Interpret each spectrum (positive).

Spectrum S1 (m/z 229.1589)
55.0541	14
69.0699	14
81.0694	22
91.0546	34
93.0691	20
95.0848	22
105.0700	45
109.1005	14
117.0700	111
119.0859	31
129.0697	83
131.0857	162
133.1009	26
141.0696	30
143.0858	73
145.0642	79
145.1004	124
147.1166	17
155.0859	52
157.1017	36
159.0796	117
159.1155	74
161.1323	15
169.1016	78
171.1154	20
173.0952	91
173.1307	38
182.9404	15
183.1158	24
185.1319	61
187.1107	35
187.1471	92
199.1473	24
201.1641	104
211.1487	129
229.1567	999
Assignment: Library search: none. No confident formula. Mass differences fit H2O to 211.1487, CO to 201.1641, C4H8 to 173.0952. Low-mass fragments fit 169.1016 C13H13+, 161.1323 C12H17+, 157.1017 C12H13+, 155.0859 C12H11+, 147.1166 C11H15+, 143.0858 C11H11+, 141.0696 C11H9+, 133.1009 C10H13+, 131.0857 C10H11+, 129.0697 C10H9+, 119.0859 C9H11+, 117.0700 C9H9+, 105.0700 C8H9+, 91.0546 C7H7+, 81.0694 C6H9+, 69.0699 C5H9+, 55.0541 C4H7+. The spectrum may be mixed. Retention 11.4 min. Energy setting: 32.

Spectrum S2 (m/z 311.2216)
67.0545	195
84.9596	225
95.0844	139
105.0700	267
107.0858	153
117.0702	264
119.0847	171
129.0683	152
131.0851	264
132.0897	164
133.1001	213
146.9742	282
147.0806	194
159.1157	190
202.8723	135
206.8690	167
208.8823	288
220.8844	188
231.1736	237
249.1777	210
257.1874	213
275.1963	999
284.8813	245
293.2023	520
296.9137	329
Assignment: Tentative composition C18H31O4+. The spectrum may be mixed. Retention 11.4 min. Energy setting: 32.

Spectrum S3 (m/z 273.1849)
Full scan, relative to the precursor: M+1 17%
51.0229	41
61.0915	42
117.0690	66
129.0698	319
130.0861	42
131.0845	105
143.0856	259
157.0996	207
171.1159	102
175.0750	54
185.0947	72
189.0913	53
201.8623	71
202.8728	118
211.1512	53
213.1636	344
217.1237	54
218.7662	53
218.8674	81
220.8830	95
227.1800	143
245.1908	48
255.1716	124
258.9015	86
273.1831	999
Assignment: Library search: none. No confident formula. Mass differences fit CO to 245.1908, CH2O2 to 227.1800, C2H4O2 to 213.1636. Low-mass fragments fit 143.0856 C11H11+, 129.0698 C10H9+, 51.0229 C4H3+. Retention 11.4 min. Energy setting: 32.

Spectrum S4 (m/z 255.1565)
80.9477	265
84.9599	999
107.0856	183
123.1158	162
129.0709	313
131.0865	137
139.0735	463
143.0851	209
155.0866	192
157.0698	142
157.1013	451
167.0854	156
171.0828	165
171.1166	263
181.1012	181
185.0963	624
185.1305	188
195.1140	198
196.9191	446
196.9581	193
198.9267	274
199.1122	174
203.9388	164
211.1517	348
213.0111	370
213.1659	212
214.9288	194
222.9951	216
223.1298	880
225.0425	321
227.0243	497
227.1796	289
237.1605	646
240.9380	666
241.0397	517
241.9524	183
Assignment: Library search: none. No confident formula. Mass differences fit CH4O to 223.1298. The spectrum may be mixed. Retention 11.4 min. Energy setting: 32.

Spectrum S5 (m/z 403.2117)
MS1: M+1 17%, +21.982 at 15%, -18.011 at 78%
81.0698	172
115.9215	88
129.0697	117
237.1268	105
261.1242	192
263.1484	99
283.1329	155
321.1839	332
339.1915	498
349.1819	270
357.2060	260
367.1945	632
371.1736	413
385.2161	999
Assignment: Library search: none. No confident formula. Mass differences fit CH2O2 to 357.2060. Low-mass fragments fit 129.0697 C10H9+, 81.0698 C6H9+. Retention 11.4 min. Energy setting: 32.

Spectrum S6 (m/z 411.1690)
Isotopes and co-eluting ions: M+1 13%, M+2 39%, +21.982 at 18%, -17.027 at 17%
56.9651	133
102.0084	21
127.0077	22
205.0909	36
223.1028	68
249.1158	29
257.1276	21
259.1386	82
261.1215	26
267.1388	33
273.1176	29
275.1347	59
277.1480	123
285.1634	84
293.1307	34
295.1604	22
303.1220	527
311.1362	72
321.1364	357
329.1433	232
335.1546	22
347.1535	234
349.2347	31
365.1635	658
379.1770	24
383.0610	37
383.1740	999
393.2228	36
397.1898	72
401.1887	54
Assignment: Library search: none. Formula candidates: C18H27N4O5S+ (76% of fragment height). Mass differences fit CO to 383.1740, CH2O2 to 365.1635, CH2O2 + H2O to 347.1535. Retention 11.4 min. Energy setting: 32.

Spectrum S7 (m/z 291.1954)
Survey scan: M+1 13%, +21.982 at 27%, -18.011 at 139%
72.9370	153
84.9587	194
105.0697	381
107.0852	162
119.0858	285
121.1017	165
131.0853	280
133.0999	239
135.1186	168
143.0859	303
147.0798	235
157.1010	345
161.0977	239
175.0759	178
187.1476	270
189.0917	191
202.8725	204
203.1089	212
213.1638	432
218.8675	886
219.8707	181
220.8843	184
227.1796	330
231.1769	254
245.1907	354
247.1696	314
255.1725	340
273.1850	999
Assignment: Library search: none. No confident formula. Mass differences fit H2O to 273.1850, CH2O2 to 245.1907, CH2O2 + H2O to 227.1796. Low-mass fragments fit 157.1010 C12H13+, 143.0859 C11H11+, 131.0853 C10H11+, 121.1017 C9H13+, 119.0858 C9H11+, 107.0852 C8H11+, 105.0697 C8H9+. Retention 11.4 min. Energy setting: 32.

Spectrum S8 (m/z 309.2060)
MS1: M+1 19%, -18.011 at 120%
67.0542	100	C5H7+
79.0540	112	C6H7+
91.0540	127	C7H7+
93.0694	102	C7H9+
95.0852	79	C7H11+
105.0699	205	C8H9+
117.0697	222	C9H9+
119.0857	223	C9H11+
129.0704	373	C10H9+
131.0859	409	C10H11+
133.0645	118	C9H9O+
133.1012	240	C10H13+
143.0856	336	C11H11+
145.1017	150	C11H13+
147.0806	180	C10H11O+
157.1013	274	C12H13+
161.0958	135	C11H13O+
163.0759	81	C10H11O2+
171.1164	169
173.1337	89
175.0752	144
175.1118	102	C12H15O+
185.0967	78
187.1473	161
189.0905	180
201.1641	124	C15H21+
203.1080	177
213.1634	444	C16H21+ (loss of C2H8O4)
227.1801	225	C17H23+ (loss of CH6O4)
229.1583	91	C16H21O+ (loss of C2H8O3)
231.1761	294
245.1928	195
247.1700	257	C16H23O2+ (loss of C2H6O2)
255.1743	178	C18H23O+ (loss of 3 H2O)
273.1852	999	C18H25O2+ (loss of 2 H2O)
291.1952	625	C18H27O3+ (loss of H2O)
Assignment: [M+H-H2O]+ of C18H30O5, probably 2,3-dinor-15-F2t-IsoP, CCCCCC(O)C=CC1C(O)CC(O)C1CC=CCC(=O)O. (p = 0.76). Retention 11.4 min. Energy setting: 32.
Structure candidates for C18H30O5 [M+H-H2O]+, most likely first: 2,3-dinor-15-F2t-IsoP, CCCCCC(O)C=CC1C(O)CC(O)C1CC=CCC(=O)O, p=0.76; not listed, p=0.24

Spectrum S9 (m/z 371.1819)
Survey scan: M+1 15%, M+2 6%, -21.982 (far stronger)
62.9817	17
88.9971	14
309.1396	5
313.1775	6	C18H26NaO3+ (loss of C2H2O2)
335.1599	7
353.1720	42	C20H26NaO4+ (loss of H2O)
371.1816	999	precursor
Assignment: Tentative composition C20H28NaO5+. This scan alone may not settle the call. (p = 0.87). Retention 11.4 min. Energy setting: 32.

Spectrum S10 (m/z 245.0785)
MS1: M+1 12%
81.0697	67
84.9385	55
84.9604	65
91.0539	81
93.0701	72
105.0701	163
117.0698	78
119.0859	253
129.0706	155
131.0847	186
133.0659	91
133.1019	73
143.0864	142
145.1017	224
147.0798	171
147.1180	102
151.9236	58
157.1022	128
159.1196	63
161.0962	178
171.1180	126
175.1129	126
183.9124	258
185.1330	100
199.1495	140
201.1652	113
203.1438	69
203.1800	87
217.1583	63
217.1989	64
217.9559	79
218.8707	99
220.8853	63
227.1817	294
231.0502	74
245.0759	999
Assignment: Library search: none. No confident formula. Low-mass fragments fit 145.1017 C11H13+, 119.0859 C9H11+, 117.0698 C9H9+, 105.0701 C8H9+, 93.0701 C7H9+, 91.0539 C7H7+, 81.0697 C6H9+. Retention 11.4 min. Energy setting: 32.

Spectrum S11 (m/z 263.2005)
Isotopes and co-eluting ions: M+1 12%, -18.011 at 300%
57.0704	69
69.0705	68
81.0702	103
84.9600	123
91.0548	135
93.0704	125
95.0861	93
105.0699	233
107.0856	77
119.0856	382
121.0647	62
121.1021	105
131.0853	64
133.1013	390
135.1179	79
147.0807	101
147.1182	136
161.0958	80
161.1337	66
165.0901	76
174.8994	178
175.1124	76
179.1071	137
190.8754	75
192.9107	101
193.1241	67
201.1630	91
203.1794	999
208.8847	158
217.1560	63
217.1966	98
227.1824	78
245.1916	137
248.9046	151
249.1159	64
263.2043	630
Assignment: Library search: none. Formula candidates: C17H27O2+ (57% of fragment height). If C17H27O2+: main product ions: 203.1794 C15H23+, 201.1630 C15H21+, 179.1071 C11H15O2+, 175.1124 C12H15O+, 161.0958 C11H13O+, 147.0807 C10H11O+, 135.1179 C10H15+, 133.1013 C10H13+, 131.0853 C10H11+, 121.1021 C9H13+, 121.0647 C8H9O+, 119.0856 C9H11+, 107.0856 C8H11+, 105.0699 C8H9+, 95.0861 C7H11+, 93.0704 C7H9+, 91.0548 C7H7+, 81.0702 C6H9+, 69.0705 C5H9+, 57.0704 C4H9+. Mass differences fit C2H4O2 to 203.1794. Retention 11.4 min. Energy setting: 32.

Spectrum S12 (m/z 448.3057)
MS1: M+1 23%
81.0694	19	C6H9+
119.0716	25
120.0809	19	C8H10N+
165.0803	31
176.1436	39	C12H18N+
220.1353	25
221.1428	21
222.1519	30
302.2148	50
304.2338	22
348.2163	157	C20H30NO4+
350.2338	22	C20H32NO4+ (loss of C6H10O)
402.3008	76	C25H40NO3+ (loss of CH2O2)
430.2887	20
448.3066	999	precursor
Assignment: Ion formula C26H42NO5+; adduct and structure open. This scan alone may not settle the call. (p = 0.95). Retention 11.4 min. Energy setting: 32.

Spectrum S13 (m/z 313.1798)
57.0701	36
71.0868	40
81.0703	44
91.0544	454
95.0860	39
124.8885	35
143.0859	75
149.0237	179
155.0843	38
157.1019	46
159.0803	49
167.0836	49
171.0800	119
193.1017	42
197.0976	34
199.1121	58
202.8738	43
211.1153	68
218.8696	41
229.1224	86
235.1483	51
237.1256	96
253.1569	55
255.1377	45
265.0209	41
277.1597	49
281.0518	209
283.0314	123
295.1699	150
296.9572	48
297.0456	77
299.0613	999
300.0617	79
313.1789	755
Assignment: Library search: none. No confident formula. Low-mass fragments fit 143.0859 C11H11+, 91.0544 C7H7+. The spectrum may be mixed. Retention 11.4 min. Energy setting: 32.

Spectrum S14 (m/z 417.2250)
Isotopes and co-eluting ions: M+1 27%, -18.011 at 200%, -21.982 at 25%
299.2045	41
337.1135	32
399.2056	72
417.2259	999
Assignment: Tentative composition C22H34NaO6+. This scan alone may not settle the call. Retention 11.4 min. Energy setting: 32.

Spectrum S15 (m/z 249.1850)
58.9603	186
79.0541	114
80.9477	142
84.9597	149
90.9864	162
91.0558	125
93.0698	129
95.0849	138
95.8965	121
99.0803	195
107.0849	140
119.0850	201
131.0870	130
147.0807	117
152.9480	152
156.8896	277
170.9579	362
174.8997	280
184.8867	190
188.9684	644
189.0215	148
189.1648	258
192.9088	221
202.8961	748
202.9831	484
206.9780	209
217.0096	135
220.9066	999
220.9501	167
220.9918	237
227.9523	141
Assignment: Tentative composition C16H25O2+. Some main peaks are unassigned, so the spectrum may be mixed. The spectrum may be mixed. Retention 11.4 min. Energy setting: 32.

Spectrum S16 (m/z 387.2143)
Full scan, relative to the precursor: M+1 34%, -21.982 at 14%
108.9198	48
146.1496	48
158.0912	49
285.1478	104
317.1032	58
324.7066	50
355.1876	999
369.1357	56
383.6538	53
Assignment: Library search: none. No confident formula. Mass differences fit CH4O to 355.1876. Retention 11.4 min. Energy setting: 32.

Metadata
Mass spectrometer: Thermo Q Exactive HF-X Orbitrap
Study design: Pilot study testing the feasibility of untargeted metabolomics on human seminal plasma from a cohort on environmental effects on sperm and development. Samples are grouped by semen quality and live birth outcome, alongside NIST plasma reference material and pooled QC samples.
Run type: pooled QC
Run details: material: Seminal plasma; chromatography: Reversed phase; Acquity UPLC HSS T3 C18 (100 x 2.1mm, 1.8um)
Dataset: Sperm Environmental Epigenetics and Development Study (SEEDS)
